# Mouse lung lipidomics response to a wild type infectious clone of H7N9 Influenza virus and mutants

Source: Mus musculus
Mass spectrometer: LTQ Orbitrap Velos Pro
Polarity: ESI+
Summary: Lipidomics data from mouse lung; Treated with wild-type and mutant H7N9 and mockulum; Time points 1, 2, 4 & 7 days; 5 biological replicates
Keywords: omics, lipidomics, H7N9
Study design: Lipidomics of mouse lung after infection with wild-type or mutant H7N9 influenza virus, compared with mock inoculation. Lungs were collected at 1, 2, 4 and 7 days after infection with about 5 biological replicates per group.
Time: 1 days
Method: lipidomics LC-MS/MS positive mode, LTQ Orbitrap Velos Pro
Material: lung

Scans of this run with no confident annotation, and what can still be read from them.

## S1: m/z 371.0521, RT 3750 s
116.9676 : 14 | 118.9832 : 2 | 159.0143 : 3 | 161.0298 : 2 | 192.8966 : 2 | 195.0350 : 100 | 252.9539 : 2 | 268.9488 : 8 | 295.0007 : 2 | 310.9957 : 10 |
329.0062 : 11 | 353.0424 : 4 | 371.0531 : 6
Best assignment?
Reads as metal adduct ion. Confidence 0.78.

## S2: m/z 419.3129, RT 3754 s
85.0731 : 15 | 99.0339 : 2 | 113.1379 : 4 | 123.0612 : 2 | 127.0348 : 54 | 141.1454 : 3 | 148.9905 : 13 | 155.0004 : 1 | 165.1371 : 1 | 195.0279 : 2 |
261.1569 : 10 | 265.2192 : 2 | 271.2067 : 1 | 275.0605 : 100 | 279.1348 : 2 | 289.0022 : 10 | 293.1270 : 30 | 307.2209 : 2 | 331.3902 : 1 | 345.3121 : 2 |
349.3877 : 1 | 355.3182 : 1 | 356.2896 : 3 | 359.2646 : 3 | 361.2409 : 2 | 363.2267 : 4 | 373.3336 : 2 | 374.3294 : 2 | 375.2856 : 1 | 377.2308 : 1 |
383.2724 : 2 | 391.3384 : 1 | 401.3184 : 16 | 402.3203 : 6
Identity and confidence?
Composition C26H43O4+; not identified further. A better scan would help confirm this. Some main peaks are unassigned, so the spectrum may be mixed.

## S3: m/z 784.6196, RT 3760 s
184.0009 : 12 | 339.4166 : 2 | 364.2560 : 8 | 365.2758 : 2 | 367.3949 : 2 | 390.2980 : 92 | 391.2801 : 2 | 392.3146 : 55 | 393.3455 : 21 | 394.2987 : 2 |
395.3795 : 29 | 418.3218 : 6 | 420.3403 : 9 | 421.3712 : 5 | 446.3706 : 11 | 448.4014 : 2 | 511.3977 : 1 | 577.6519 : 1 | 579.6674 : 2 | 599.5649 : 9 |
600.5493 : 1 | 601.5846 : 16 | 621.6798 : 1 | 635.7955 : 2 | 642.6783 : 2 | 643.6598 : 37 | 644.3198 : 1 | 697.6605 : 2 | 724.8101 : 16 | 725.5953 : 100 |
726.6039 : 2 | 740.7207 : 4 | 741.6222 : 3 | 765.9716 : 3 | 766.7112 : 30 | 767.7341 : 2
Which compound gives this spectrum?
Composition C45H87NO7P+; not identified further. Class: Glycerophospholipids. A better scan would help confirm this. Confidence 0.95.
Fragment ions: 392.3146: C24H42NO3+; 390.2980: C24H40NO3+

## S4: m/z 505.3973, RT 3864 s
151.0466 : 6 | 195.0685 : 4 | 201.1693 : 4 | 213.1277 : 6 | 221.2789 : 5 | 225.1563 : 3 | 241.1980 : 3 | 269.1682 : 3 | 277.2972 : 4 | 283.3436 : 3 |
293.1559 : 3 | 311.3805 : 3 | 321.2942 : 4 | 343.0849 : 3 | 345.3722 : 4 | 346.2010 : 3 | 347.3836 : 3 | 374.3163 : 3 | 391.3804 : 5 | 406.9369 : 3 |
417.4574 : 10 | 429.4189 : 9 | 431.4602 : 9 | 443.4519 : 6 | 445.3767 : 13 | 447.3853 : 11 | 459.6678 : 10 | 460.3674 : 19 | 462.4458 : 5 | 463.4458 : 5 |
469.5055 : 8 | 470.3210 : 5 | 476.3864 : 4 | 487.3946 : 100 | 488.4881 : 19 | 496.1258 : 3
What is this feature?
Tentative composition C30H53N2O4+.

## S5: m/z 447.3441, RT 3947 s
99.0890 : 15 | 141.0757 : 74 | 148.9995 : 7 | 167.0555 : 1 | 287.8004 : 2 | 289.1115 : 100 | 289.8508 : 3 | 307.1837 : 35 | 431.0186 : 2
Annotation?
Tentative composition C28H47O4+. Some main peaks are unassigned, so the spectrum may be mixed.

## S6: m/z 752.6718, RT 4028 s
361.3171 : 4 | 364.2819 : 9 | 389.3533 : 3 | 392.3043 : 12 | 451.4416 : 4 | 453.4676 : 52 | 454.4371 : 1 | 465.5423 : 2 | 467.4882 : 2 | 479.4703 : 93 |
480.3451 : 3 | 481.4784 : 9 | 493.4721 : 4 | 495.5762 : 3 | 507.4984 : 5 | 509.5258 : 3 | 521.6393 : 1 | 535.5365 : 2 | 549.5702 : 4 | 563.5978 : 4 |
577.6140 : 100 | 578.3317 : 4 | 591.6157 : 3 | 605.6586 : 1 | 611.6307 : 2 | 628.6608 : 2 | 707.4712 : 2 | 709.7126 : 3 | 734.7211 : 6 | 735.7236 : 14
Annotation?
Composition C46H90NO6+; not identified further. A better scan would help confirm this.

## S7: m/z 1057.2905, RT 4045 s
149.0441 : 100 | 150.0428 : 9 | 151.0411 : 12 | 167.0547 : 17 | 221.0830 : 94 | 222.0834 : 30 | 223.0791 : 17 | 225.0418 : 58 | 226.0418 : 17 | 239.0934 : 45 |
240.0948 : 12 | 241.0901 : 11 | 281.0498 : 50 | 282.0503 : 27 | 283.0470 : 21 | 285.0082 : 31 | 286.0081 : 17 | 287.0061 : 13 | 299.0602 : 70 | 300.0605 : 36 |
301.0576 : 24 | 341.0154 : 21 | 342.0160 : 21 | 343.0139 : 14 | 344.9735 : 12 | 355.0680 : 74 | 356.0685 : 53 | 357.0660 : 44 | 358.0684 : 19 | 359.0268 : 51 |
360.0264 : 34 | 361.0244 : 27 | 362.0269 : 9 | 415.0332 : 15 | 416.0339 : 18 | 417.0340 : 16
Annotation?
By mass alone: 149.0441 C5H9O5+.

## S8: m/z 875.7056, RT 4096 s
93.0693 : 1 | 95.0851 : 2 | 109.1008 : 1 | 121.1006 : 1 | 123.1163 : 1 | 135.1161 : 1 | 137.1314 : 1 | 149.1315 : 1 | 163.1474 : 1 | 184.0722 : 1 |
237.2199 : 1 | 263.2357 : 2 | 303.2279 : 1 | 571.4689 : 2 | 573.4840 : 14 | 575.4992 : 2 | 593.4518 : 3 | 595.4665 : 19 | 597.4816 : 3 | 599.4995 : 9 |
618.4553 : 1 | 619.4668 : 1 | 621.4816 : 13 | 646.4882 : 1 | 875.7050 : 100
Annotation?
Tentative composition C55H96NaO6+.
Fragment ions: 875.7050: C55H96NaO6+ precursor; 621.4816: C39H66NaO4+; 619.4668: C39H64NaO4+; 597.4816: C37H66NaO4+; 595.4665: C37H64NaO4+; 303.2279: C18H32NaO2+; 263.2357: C18H31O+; 237.2199: C16H29O+; 135.1161: C10H15+; 123.1163: C9H15+; 121.1006: C9H13+; 109.1008: C8H13+; 95.0851: C7H11+

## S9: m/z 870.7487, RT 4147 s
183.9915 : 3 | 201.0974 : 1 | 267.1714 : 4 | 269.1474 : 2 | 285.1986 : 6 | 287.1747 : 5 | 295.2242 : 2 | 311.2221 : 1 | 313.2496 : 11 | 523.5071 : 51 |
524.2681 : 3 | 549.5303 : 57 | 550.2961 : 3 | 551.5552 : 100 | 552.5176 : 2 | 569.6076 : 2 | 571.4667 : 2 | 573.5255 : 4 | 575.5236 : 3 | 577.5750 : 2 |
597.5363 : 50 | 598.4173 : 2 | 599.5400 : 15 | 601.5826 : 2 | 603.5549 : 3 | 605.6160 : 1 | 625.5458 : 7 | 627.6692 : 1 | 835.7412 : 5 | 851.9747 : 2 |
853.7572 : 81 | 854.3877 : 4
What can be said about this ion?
Tentative composition C55H100NO6+.

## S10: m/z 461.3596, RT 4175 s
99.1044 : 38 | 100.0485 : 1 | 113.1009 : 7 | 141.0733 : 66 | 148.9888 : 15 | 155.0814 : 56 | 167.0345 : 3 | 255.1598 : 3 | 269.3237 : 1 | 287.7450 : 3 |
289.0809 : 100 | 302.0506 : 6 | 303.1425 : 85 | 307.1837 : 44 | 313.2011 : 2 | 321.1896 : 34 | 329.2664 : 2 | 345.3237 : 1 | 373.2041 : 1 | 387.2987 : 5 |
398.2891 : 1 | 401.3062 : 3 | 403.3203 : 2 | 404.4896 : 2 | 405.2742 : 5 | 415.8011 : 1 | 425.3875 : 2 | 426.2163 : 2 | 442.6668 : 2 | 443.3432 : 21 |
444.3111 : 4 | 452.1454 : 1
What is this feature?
Tentative composition C29H49O4+. A better scan would help confirm this. Some main peaks are unassigned, so the spectrum may be mixed.

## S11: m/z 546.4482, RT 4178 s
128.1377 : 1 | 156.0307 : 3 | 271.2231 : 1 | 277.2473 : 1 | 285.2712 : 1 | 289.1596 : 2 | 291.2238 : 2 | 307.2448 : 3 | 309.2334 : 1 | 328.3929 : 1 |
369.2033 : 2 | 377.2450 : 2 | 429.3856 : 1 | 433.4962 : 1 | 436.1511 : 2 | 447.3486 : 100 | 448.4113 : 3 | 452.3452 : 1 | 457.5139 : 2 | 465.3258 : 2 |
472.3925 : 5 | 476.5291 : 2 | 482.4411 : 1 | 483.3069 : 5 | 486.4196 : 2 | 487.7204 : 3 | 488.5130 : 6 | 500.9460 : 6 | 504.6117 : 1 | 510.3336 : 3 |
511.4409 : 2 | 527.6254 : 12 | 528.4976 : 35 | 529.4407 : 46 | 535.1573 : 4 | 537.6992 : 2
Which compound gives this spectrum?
Tentative composition C34H60NO4+.

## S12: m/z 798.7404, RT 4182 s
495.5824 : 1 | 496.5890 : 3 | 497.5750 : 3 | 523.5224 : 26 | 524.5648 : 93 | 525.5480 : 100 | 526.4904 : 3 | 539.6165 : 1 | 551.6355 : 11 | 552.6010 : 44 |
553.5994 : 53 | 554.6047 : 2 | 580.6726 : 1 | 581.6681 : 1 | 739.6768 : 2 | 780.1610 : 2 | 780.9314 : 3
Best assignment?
Composition C49H98NO6+; not identified further. The selected precursor is its M+2 isotope peak.

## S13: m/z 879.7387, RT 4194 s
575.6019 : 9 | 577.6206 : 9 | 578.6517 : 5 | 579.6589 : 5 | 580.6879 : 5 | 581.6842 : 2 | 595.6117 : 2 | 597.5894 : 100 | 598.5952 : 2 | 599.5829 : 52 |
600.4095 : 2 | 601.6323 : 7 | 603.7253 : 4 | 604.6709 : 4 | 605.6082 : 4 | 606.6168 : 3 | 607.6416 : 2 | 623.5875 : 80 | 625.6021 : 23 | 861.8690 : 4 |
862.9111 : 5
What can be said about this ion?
Tentative composition C57H99O6+. A better scan would help confirm this.

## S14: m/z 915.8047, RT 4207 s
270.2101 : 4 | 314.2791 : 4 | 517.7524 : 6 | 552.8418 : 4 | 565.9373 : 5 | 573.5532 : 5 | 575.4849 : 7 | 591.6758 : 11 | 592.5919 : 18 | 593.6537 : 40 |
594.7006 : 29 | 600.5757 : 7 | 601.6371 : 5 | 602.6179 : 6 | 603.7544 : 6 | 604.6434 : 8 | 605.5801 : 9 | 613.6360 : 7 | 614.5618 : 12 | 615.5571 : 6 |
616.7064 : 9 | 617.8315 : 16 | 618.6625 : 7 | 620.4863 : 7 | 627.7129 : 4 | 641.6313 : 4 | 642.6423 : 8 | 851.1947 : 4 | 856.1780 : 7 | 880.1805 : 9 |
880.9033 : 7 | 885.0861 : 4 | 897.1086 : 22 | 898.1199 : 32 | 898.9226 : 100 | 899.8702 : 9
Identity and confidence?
Tentative composition C57H107N2O6+. Another ion of the same compound would help confirm this.

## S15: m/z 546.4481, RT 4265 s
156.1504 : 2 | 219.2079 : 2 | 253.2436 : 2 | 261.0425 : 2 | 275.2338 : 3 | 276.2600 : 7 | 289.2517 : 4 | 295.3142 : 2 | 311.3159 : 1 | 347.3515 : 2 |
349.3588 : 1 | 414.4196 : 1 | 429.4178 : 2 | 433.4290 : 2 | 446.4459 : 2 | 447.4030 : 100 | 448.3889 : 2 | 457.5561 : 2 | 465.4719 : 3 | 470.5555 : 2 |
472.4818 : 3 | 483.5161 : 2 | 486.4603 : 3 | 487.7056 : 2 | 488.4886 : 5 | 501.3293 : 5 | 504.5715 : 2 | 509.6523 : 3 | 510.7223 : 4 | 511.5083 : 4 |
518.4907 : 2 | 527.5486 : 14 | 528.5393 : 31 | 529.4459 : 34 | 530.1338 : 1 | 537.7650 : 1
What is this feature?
Tentative composition C34H60NO4+.

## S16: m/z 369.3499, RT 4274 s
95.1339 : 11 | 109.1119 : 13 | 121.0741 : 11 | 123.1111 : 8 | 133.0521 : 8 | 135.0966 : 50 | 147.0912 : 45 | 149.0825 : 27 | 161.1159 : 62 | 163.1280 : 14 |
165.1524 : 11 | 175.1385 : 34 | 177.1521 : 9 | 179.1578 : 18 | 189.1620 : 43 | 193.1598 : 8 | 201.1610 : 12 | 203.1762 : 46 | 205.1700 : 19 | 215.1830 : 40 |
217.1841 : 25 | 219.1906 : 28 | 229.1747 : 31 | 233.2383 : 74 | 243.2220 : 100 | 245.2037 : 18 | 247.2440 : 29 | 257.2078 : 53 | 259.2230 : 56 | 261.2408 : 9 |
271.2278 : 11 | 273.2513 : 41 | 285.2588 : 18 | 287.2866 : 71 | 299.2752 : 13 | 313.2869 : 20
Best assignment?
Composition C27H45+; not identified further. A better scan would help confirm this. Some main peaks are unassigned, so the spectrum may be mixed.
